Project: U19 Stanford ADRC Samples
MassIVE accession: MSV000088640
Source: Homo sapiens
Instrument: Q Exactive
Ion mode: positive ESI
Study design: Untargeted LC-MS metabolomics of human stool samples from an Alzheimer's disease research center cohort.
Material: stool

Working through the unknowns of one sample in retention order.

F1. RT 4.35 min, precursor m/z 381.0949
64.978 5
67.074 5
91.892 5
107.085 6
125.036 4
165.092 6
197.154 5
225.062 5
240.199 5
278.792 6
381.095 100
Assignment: Ion formula probably C19H18NaO7+. Another ion of the same compound would help confirm this.

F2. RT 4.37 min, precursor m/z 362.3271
57.070 3 C4H9+
58.066 2 C3H8N+
67.055 1
69.070 1
70.065 5 C4H8N+
71.086 2
81.070 1
86.096 2
88.076 1
90.977 16
91.054 7 C7H7+
102.091 1
121.101 1
123.081 2
132.102 7 C6H14NO2+
133.102 1
141.019 3
146.118 5 C7H16NO2+
158.964 7
159.029 2
159.117 1
169.013 3
169.087 1
187.024 4
215.019 2
226.952 2
238.253 1
256.263 5 C16H34NO+
291.196 2
300.290 54 C18H38NO2+
301.293 8
362.326 100 C20H44NO4+ precursor
Assignment: Ion formula probably C20H44NO4+. (p = 0.61).
Candidates for C20H43NO4 [M+H]+, with the chance of each: CCCCCCCCCCCCN(CCOCCO)CCOCCO: 53%; not listed: 47%

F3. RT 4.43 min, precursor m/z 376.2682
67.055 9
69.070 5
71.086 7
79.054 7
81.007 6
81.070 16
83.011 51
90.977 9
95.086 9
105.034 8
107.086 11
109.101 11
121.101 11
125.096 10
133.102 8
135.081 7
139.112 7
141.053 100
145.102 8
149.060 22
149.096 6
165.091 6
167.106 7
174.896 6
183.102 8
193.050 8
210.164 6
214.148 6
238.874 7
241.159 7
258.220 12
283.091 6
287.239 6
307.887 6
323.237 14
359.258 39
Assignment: By mass alone: 149.096 C10H13O+, 145.102 C11H13+, 139.112 C9H15O+, 135.081 C9H11O+, 133.102 C10H13+, 125.096 C8H13O+, 121.101 C9H13+, 109.101 C8H13+, 107.086 C8H11+, 95.086 C7H11+, 81.070 C6H9+, 79.054 C6H7+, 71.086 C5H11+, 69.070 C5H9+, 67.055 C5H7+. Formula: undetermined. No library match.

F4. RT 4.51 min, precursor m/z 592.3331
55.055 4 C4H7+
55.912 4
67.055 8 C5H7+
69.070 8 C5H9+
79.055 4 C6H7+
81.070 5 C6H9+
83.049 4 C5H7O+
83.086 11 C6H11+
91.891 8
97.101 23 C7H13+
125.060 14 C7H9O2+
125.096 30 C8H13O+
143.071 11 C7H11O3+
150.837 4
153.091 6 C9H13O2+
171.102 10 C9H15O3+
189.113 28 C9H17O4+
199.097 20 C10H15O4+
213.112 20 C11H17O4+
227.128 100 C12H19O4+
228.132 8
243.937 5
245.139 12 C12H21O5+
262.193 5
340.727 6
369.190 8 C19H29O7+
386.129 6 C13H24NO12+
387.201 22 C19H31O8+
397.223 12 C21H33O7+
403.221 5
415.234 10 C21H35O8+
416.234 5
446.089 7
495.989 6
Assignment: Ion formula probably C28H50NO12+.

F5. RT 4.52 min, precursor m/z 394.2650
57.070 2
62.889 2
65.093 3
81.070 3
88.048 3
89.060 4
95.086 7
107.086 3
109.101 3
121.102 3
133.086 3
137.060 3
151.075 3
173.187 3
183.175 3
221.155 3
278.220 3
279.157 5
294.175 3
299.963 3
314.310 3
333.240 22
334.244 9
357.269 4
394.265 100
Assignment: C21H38NaO5+; most likely C21H38O5 as [M+Na]+. No structure assigned. The selected precursor is its M+1 isotope peak. (p = 0.74)

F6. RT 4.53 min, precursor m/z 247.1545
57.070 20 C4H9+
64.978 9
71.013 26 C3H3O2+
81.070 4 C6H9+
89.023 76 C3H5O3+
90.027 5
91.891 5
93.070 5 C7H9+
97.945 5
99.080 4 C6H11O+
101.060 6 C5H9O2+
105.984 5
124.087 100
125.091 7
137.096 6 C9H13O+
145.086 6 C7H13O3+
145.903 5
211.133 5 C12H19O3+
Assignment: The ion is C12H23O5+. (p = 0.99)

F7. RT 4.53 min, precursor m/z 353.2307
59.049 6 C3H7O+
63.080 5
63.979 6
67.055 8 C5H7+
69.070 8 C5H9+
71.086 10 C5H11+
80.948 12
81.034 8 C5H5O+
81.070 21 C6H9+
90.977 15
91.892 11
93.070 12 C7H9+
95.086 8 C7H11+
97.065 10 C6H9O+
103.988 7
104.943 8
107.086 13 C8H11+
109.101 8 C8H13+
117.070 7 C9H9+
119.086 9 C9H11+
121.101 8 C9H13+
123.081 15 C8H11O+
135.117 19 C10H15+
137.089 8
141.052 10 C5H10NaO3+
158.132 7
195.138 8 C12H19O2+
236.129 7
236.238 54
240.807 7
291.194 9 C16H28NaO3+
336.291 12
342.086 9
353.231 100 C18H34NaO5+ precursor
Assignment: Ion formula probably C18H34NaO5+. This scan alone may not settle the call. (p = 0.87)

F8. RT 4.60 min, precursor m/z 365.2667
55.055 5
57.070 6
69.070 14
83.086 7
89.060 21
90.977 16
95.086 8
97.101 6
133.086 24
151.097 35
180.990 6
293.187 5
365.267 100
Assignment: By mass alone: 133.086 C6H13O3+, 97.101 C7H13+, 95.086 C7H11+, 89.060 C4H9O2+, 83.086 C6H11+, 69.070 C5H9+, 57.070 C4H9+, 55.055 C4H7+. Often a marker: 133.086 (polyethylene glycol unit), 89.060 (polyethylene glycol unit); isomers are possible. Tentative formulas, best first: C20H38NaO4+ (score 0.17, explains 85%). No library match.

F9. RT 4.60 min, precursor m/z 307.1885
71.049 11 C4H7O+
81.070 7 C6H9+
83.086 5 C6H11+
85.065 9 C5H9O+
86.097 8
90.977 8
93.070 6 C7H9+
95.086 10 C7H11+
99.044 11 C5H7O2+
99.081 9 C6H11O+
105.070 4
107.086 8 C8H11+
109.065 5 C7H9O+
109.101 100 C8H13+
119.086 7 C9H11+
121.101 8 C9H13+
123.081 19 C8H11O+
125.096 6 C8H13O+
126.128 7
127.076 10 C7H11O2+
127.112 90 C8H15O+
133.102 7 C10H13+
134.097 79
149.096 5 C10H13O+
149.133 8 C11H17+
151.112 27 C10H15O+
167.143 11 C11H19O+
169.122 11 C10H17O2+
173.133 8 C13H17+
186.128 4
191.143 21 C13H19O+
209.154 68 C13H21O2+
227.164 62 C13H23O3+
290.212 4
291.195 4
307.188 36 C16H28NaO4+ precursor
Assignment: Ion formula probably C16H28NaO4+. Another ion of the same compound would help confirm this. (p = 0.88)

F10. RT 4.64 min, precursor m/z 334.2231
55.055 3
67.055 8 C5H7+
69.070 3
71.086 5 C5H11+
78.002 3
80.948 3
81.034 6 C5H5O+
81.070 6 C6H9+
83.086 7 C6H11+
90.977 6
95.085 4
97.101 19 C7H13+
99.080 7 C6H11O+
105.070 3
107.086 8 C8H11+
109.065 4 C7H9O+
109.101 6 C8H13+
121.102 3
123.117 4
125.096 30 C8H13O+
137.133 3
143.107 6 C8H15O2+
149.096 9 C10H13O+
153.092 3
168.874 3
171.102 44 C9H15O3+
172.106 3
173.117 5 C9H17O3+
189.113 100 C9H17O4+
190.116 12
220.141 3
317.176 7
Assignment: C16H32NO6+; most likely C16H28O6 as [M+NH4]+. No structure assigned. (p = 0.88).
Candidates for C16H28O6 [M+NH4]+, with the chance of each: 9-(hexanoyloxymethoxy)-9-oxononanoic acid, CCCCCC(=O)OCOC(=O)CCCCCCCC(=O)O: 29%; not listed: 71%

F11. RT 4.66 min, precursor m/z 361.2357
55.055 11 C4H7+
57.034 8 C3H5O+
67.055 4 C5H7+
69.070 6 C5H9+
71.049 11 C4H7O+
80.948 5
81.070 10 C6H9+
83.049 5 C5H7O+
83.086 7 C6H11+
85.065 11 C5H9O+
89.991 4
90.977 100
93.070 5 C7H9+
95.049 7 C6H7O+
95.086 8 C7H11+
97.065 28 C6H9O+
99.044 30 C5H7O2+
99.081 5 C6H11O+
109.102 5 C8H13+
111.081 13 C7H11O+
113.060 19 C6H9O2+
123.081 10 C8H11O+
131.071 8 C6H11O3+
133.101 9 C10H13+
135.117 7 C10H15+
150.988 4
151.833 4
158.964 43
163.076 14 C10H11O2+
163.840 6
197.118 5 C11H17O3+
202.166 4
226.953 8
233.075 7
361.236 30 C20H34NaO4+ precursor
Assignment: Ion formula probably C20H34NaO4+. This scan alone may not settle the call. (p = 0.78)

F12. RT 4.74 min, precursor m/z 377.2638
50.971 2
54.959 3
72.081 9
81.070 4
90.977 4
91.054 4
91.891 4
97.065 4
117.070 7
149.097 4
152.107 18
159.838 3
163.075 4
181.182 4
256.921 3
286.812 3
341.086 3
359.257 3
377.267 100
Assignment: By mass alone: 152.107 C9H14NO+, 149.097 C10H13O+, 117.070 C9H9+, 97.065 C6H9O+, 91.054 C7H7+, 81.070 C6H9+, 72.081 C4H10N+. Often a marker: 91.054 (benzyl or tropylium); isomers are possible. Tentative formulas, best first: C18H37N2O6+ (score 0.14, explains 58%). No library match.

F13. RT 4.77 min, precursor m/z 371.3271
67.055 4
81.070 8 C6H9+
90.977 6
93.070 8 C7H9+
95.086 5 C7H11+
105.070 10 C8H9+
107.086 9 C8H11+
109.101 6 C8H13+
119.086 7 C9H11+
121.101 4 C9H13+
125.096 4
131.086 5 C10H11+
133.102 11 C10H13+
145.101 43 C11H13+
147.117 100 C11H15+
148.121 14
159.117 8 C12H15+
161.133 10 C12H17+
165.128 10 C11H17O+
173.133 5 C13H17+
187.149 4
197.133 7 C15H17+
199.149 15 C15H19+
211.149 9
212.238 12 C14H30N+
213.164 9
229.159 4
243.138 5
268.264 50 C17H34NO+
269.267 11
307.242 16
325.253 77
326.256 22
335.237 10
336.241 4
353.248 16
Assignment: Ion formula probably C21H43N2O3+. (p = 0.75)

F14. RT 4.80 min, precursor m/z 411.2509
67.055 2 C5H7+
69.070 2 C5H9+
81.993 2
89.060 7
91.892 2
95.086 2 C7H11+
97.101 3 C7H13+
99.044 3 C5H7O2+
119.015 2
123.117 3 C9H15+
133.086 3
160.096 2
180.990 19
195.123 7
200.915 2
246.886 2
248.827 2
304.040 2
399.850 2
411.251 100 C24H36NaO4+ precursor
Assignment: C24H36NaO4+; most likely C24H36O4 as [M+Na]+. No structure assigned. Another ion of the same compound would help confirm this. (p = 0.82)

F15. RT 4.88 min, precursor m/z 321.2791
55.055 4
56.985 3
67.055 11 C5H7+
69.070 5 C5H9+
71.050 4
71.086 3
81.070 18 C6H9+
83.086 3
85.101 3
87.044 3
91.054 5 C7H7+
93.070 7 C7H9+
95.086 20 C7H11+
107.086 5 C8H11+
109.101 11 C8H13+
113.060 4 C6H9O2+
119.086 6 C9H11+
121.102 10 C9H13+
123.117 5 C9H15+
125.097 3
133.086 3
133.102 5 C10H13+
135.117 5 C10H15+
145.102 3
147.117 3
163.148 5 C12H19+
166.123 3
199.170 100 C12H23O2+
200.173 6
272.219 3
272.886 3
285.258 4
303.233 6
304.192 6
Assignment: Ion formula probably C21H37O2+. This scan alone may not settle the call. (p = 0.90).
Candidates for C21H36O2 [M+H]+, with the chance of each: pregnanediol, CC(O)C1CCC2C3CCC4CC(O)CCC4(C)C3CCC12C: 9%; not listed: 91%

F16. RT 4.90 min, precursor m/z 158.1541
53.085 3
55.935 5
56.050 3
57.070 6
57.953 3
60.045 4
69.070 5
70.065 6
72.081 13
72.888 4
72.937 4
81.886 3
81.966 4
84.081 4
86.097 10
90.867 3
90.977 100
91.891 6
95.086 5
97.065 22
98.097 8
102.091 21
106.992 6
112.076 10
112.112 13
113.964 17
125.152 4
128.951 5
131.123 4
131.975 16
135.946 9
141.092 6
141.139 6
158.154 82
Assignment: Ion formula probably C9H20NO+. This spectrum alone may not be enough to confirm it.
